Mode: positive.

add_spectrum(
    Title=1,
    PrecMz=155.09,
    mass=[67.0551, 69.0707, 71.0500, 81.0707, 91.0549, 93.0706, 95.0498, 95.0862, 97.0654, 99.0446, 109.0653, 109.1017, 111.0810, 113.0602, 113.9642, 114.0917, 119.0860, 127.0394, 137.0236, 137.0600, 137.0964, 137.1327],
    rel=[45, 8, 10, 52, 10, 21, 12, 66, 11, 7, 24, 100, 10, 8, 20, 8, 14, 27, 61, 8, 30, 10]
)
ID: By mass alone: 109.1017 C8H13+, 95.0862 C7H11+, 93.0706 C7H9+, 81.0707 C6H9+, 69.0707 C5H9+, 67.0551 C5H7+. Observed at 28.1 min.

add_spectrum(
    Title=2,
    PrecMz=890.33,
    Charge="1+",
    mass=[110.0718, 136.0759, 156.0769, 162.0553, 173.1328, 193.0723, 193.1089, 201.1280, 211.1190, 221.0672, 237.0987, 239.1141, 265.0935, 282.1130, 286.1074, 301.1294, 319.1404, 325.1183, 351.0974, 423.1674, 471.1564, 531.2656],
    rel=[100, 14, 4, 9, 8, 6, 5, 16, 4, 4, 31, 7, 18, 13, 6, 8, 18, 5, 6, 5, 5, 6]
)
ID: By mass alone: 110.0718 C5H8N3+. Observed at 28.1 min.

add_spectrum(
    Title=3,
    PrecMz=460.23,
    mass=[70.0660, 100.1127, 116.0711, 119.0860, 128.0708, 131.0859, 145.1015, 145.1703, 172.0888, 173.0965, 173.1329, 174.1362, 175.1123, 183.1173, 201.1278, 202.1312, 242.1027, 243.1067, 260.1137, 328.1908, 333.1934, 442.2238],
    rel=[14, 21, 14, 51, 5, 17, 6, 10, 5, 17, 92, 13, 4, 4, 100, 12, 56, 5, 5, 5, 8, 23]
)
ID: By mass alone: 145.1703 C8H21N2+, 145.1015 C11H13+, 131.0859 C10H11+, 119.0860 C9H11+, 116.0711 C5H10NO2+, 100.1127 C6H14N+, 70.0660 C4H8N+. Observed at 28.2 min.

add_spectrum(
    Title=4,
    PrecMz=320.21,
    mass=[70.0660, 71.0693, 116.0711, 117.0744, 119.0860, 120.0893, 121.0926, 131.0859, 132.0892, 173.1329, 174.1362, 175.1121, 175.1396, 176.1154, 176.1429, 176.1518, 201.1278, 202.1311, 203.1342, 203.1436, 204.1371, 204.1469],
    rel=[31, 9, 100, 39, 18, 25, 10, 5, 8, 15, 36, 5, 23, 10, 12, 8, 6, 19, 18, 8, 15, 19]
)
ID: By mass alone: 131.0859 C10H11+, 119.0860 C9H11+, 116.0711 C5H10NO2+, 70.0660 C4H8N+. Observed at 28.3 min.

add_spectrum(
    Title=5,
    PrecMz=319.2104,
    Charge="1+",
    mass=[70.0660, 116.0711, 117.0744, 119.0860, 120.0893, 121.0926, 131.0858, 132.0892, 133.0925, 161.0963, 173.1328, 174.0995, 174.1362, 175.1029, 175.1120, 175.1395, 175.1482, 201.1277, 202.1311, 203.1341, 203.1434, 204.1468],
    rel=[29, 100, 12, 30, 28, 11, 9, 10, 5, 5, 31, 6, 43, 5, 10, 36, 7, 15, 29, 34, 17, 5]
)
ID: By mass alone: 131.0858 C10H11+, 119.0860 C9H11+, 116.0711 C5H10NO2+, 70.0660 C4H8N+. Observed at 28.3 min.

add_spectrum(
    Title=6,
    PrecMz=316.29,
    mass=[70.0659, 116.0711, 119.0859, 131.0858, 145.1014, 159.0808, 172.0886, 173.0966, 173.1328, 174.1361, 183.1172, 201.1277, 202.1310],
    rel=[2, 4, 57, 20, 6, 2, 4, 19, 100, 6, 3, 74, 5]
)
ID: Unassigned. Observed at 28.4 min.

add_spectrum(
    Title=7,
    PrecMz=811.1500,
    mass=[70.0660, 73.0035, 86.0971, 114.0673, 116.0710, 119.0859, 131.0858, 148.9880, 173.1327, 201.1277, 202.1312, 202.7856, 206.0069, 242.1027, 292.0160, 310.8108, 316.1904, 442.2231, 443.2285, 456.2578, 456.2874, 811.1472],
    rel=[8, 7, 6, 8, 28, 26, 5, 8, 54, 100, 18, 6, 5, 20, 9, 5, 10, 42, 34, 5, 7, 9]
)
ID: By mass alone: 131.0858 C10H11+, 119.0859 C9H11+, 116.0710 C5H10NO2+, 86.0971 C5H12N+, 70.0660 C4H8N+. Observed at 28.4 min.

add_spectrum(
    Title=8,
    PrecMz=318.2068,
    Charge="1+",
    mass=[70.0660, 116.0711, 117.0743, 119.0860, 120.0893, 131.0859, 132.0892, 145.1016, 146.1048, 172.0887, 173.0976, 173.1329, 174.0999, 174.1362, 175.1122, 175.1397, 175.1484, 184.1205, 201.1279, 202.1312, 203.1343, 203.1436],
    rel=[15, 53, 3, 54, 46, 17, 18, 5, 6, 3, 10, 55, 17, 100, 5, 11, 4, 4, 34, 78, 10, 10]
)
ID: By mass alone: 131.0859 C10H11+, 119.0860 C9H11+, 116.0711 C5H10NO2+, 70.0660 C4H8N+. Observed at 28.4 min.

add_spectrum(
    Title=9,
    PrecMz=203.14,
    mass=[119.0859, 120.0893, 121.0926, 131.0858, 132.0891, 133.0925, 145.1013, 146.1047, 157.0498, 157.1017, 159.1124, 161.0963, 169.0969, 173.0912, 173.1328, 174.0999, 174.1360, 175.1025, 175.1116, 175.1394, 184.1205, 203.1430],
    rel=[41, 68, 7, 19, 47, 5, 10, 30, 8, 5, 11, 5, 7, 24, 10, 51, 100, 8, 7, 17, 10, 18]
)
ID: By mass alone: 145.1013 C11H13+, 131.0858 C10H11+. Observed at 28.5 min.

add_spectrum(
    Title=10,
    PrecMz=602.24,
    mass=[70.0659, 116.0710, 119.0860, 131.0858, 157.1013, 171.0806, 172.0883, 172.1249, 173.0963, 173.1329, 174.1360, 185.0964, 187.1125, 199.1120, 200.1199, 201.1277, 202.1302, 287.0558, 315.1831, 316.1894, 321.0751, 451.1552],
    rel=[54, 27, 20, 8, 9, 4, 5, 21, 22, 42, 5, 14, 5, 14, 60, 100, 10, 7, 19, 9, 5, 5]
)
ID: By mass alone: 157.1013 C12H13+, 131.0858 C10H11+, 119.0860 C9H11+, 116.0710 C5H10NO2+, 70.0659 C4H8N+. Observed at 28.5 min.

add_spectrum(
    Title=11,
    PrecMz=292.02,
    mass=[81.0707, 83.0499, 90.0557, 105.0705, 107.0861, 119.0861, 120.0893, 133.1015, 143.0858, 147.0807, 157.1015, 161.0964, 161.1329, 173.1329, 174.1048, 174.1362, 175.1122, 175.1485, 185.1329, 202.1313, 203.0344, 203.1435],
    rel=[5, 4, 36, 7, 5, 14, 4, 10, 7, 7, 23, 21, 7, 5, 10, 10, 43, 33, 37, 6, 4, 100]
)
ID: By mass alone: 90.0557 C3H8NO2+, 81.0707 C6H9+. Observed at 28.5 min.

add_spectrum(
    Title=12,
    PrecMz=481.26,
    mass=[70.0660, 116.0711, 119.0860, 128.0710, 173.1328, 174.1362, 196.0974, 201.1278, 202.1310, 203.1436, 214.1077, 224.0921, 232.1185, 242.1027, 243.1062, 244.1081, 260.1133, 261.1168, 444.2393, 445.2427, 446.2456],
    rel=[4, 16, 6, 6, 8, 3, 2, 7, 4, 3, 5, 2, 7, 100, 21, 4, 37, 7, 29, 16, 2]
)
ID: By mass alone: 128.0710 C6H10NO2+, 119.0860 C9H11+, 116.0711 C5H10NO2+. Observed at 28.6 min.

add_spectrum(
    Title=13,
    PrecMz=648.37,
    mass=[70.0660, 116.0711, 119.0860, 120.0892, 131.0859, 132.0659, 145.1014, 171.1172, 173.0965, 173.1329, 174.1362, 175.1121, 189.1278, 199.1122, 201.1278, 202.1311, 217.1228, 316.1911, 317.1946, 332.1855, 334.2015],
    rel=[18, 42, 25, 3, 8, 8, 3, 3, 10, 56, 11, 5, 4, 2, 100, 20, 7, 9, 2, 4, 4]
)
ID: By mass alone: 132.0659 C5H10NO3+, 131.0859 C10H11+, 119.0860 C9H11+, 116.0711 C5H10NO2+, 70.0660 C4H8N+. Observed at 28.6 min.

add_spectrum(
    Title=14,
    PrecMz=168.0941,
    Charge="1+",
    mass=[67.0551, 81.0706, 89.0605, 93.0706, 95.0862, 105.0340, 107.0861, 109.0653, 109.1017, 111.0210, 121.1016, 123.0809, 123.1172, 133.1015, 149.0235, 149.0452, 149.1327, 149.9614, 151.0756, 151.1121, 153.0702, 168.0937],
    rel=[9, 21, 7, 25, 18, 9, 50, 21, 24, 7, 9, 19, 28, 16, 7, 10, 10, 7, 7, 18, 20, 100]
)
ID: No confident match or formula. Observed at 28.6 min.

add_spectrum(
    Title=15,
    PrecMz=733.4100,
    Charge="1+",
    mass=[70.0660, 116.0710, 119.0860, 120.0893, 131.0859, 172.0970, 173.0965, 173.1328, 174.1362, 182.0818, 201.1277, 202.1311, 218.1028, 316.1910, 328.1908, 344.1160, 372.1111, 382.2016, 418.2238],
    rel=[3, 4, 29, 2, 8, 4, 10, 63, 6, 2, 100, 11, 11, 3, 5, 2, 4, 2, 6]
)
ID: By mass alone: 131.0859 C10H11+, 119.0860 C9H11+. Observed at 28.6 min.

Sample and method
Organism or sample type: Aspergillus aculeatus
MS platform: Q Exactive
Study design: Fungal artificial chromosome mass spectrometry (FAC-MS) study in which Aspergillus species extracts are used to detect metabolites from heterologously expressed biosynthetic gene clusters. Runs cover A. aculeatus, A. terreus and A. wentii, four each.
Data set: FAC-MS A terreus
